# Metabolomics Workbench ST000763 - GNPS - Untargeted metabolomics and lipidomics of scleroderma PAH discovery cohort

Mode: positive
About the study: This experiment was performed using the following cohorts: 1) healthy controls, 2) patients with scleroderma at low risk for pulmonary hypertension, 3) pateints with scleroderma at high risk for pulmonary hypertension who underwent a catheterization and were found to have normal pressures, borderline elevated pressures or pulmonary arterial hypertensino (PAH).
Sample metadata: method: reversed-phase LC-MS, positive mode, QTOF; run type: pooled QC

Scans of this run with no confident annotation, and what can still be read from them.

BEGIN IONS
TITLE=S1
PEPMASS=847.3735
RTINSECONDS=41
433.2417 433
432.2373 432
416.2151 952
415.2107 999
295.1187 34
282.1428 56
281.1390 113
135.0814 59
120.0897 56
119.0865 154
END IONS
Fragments with one fitting formula: 135.0814 C9H11O+, 119.0865 C9H11+. Formula: undetermined. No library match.

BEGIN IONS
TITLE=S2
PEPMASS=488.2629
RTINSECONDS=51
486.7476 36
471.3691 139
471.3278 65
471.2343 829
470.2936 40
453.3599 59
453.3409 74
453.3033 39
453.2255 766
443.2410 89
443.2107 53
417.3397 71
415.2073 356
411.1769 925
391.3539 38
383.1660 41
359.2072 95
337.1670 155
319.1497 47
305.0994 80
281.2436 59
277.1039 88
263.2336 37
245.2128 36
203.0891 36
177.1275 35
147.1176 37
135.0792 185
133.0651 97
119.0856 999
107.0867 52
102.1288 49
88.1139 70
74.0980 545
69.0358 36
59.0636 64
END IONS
Neutral losses: H2O + NH3 to 453.2255. Fragments with one fitting formula: 119.0856 C9H11+. Formula: undetermined. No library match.

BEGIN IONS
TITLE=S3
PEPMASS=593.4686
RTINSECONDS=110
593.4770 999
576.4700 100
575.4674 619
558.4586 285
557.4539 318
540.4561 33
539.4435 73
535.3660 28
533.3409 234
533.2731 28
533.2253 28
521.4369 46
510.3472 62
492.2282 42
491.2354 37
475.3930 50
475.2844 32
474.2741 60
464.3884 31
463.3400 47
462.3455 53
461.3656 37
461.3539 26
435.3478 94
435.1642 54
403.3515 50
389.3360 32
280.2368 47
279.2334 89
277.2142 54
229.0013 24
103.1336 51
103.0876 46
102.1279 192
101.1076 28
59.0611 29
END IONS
Fragments with one fitting formula: 103.0876 C4H11N2O+, 102.1279 C6H16N+. Formula: undetermined. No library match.

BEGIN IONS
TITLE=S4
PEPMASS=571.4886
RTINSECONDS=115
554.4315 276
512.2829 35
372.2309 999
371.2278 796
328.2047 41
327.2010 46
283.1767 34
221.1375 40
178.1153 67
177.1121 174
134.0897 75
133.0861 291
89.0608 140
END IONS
Tentative composition C32H68NaO6+. This ion alone may not settle the call.

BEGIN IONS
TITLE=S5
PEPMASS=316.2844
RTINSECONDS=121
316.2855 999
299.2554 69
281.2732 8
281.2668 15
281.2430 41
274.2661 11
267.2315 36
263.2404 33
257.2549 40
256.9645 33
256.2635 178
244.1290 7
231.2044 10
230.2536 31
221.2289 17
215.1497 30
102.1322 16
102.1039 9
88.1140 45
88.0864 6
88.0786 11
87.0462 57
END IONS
Ion formula C18H38NO3+; adduct and structure open. This scan alone may not settle the call.

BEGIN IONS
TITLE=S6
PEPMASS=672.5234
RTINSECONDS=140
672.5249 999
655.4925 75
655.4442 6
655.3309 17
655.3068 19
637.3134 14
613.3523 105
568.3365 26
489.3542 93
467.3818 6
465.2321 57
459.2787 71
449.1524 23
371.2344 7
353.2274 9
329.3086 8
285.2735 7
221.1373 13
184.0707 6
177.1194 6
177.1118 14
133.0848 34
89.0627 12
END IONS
Tentative composition C34H74NO11+. This scan alone may not settle the call.

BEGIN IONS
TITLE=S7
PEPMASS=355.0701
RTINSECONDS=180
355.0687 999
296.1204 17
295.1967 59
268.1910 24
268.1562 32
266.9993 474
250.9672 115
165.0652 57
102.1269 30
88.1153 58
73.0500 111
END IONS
Reads as siloxane background ion.

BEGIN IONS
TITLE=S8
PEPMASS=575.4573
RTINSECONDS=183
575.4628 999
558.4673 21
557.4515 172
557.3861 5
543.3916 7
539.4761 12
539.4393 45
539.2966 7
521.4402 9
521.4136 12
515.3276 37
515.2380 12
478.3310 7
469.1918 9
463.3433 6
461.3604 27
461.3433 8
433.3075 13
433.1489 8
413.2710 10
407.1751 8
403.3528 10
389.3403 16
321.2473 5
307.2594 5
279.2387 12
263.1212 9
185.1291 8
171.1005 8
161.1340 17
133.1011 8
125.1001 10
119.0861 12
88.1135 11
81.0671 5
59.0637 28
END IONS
Neutral losses: 2 H2O to 539.4393. Fragments with one fitting formula: 119.0861 C9H11+. Formula: undetermined. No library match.

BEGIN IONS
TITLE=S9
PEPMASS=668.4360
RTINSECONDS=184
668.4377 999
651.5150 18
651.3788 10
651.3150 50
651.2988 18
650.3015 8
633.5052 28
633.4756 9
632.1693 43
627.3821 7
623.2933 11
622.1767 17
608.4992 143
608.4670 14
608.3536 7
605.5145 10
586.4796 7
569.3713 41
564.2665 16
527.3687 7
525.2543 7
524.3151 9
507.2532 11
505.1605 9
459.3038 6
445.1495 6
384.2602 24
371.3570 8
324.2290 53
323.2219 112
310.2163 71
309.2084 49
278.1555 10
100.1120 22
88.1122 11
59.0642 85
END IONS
Fragments with one fitting formula: 100.1120 C6H14N+, 88.1122 C5H14N+. Formula: undetermined. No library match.

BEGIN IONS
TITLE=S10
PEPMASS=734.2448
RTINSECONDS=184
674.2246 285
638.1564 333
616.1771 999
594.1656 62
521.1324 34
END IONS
Neutral losses: C2H4O2 to 674.2246. Formula candidates: C35H44NO14S+ (86% of fragment height). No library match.

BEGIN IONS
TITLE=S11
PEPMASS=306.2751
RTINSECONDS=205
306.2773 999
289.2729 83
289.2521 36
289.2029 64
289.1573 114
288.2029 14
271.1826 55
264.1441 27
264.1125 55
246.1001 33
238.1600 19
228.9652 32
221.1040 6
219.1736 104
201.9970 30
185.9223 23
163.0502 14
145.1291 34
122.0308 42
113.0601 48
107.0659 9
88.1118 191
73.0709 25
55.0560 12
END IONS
Tentative composition C18H37NNaO+. This ion alone may not settle the call.

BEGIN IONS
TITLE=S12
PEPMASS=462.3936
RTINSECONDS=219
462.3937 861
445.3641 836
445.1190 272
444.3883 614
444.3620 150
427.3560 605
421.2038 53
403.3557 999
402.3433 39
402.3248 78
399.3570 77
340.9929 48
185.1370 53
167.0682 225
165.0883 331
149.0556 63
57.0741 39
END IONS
Tentative composition C29H52NO3+. This ion alone may not settle the call.

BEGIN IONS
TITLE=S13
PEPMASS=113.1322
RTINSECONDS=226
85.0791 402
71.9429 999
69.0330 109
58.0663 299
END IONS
Tentative composition C8H17+.

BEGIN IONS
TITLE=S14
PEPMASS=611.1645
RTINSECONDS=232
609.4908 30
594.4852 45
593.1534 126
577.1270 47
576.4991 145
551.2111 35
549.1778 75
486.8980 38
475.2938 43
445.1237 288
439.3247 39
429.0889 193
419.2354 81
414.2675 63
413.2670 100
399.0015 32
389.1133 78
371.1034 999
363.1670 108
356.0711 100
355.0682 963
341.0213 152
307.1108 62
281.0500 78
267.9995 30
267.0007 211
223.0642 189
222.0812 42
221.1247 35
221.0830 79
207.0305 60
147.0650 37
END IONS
Reads as siloxane background ion.

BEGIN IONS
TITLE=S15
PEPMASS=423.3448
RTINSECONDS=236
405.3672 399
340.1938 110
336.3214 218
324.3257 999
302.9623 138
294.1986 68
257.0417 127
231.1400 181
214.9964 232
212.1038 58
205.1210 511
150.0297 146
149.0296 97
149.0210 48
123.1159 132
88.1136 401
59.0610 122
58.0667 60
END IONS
Fragments with one fitting formula: 150.0297 C6H4N3O2+, 59.0610 C2H7N2+. Formula: undetermined. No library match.

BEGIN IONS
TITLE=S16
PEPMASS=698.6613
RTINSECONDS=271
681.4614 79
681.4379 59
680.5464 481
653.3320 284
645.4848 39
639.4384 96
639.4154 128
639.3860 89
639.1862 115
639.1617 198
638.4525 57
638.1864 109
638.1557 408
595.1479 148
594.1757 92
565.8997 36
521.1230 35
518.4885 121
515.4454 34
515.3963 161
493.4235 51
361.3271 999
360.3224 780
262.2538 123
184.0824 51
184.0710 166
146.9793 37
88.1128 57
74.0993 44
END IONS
Tentative composition C44H86N2NaO2+. What was isolated is the M+1 isotope of that ion.
